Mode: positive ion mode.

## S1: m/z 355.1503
peak_list = [(355.1528,9999,"C16H23N2O7+ precursor"),(337.1025,4589),(309.1079,2634),(337.1407,2275,"C16H21N2O6+ (loss of H2O)"),(319.0901,1876),(291.0924,1791),(338.0854,1739),(338.1242,1572,"C16H20NO7+ (loss of NH3)"),(320.1147,1527,"C16H18NO6+ (loss of H2O + NH3)"),(292.0839,1219),(245.0823,1196,"C14H13O4+"),(293.1134,1087,"C14H17N2O5+ (loss of C2H6O2)"),(320.0772,928),(110.0606,839,"C6H8NO+"),(111.0446,839,"C6H7O2+"),(276.0886,817,"C14H14NO5+ (loss of C2H9NO2)"),(201.0913,759,"C13H13O2+"),(138.0552,754,"C7H8NO2+"),(265.1187,748,"C13H17N2O4+ (loss of C3H6O3)"),(189.0919,741,"C12H13O2+"),(291.1281,741),(292.1195,738,"C15H18NO5+ (loss of CH5NO2)"),(229.0860,734,"C14H13O3+"),(310.0926,730,"C14H16NO7+ (loss of C2H7N)"),(202.0871,719,"C12H12NO2+"),(295.0922,695),(159.0807,688,"C11H11O+"),(232.0969,680,"C13H14NO3+")]
Identity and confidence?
Ion formula probably C16H23N2O7+. This ion alone may not settle the call. Estimated probability 0.77. tR 76 s.

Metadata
Source given for the study: environmental samples
Instrument: Q Exactive
Study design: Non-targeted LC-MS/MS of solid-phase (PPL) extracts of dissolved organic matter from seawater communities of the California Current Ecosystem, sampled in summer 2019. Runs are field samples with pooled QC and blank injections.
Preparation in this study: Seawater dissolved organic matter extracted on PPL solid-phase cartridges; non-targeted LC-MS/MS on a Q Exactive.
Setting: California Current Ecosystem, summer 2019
Extract: PPL solid-phase extraction
Material: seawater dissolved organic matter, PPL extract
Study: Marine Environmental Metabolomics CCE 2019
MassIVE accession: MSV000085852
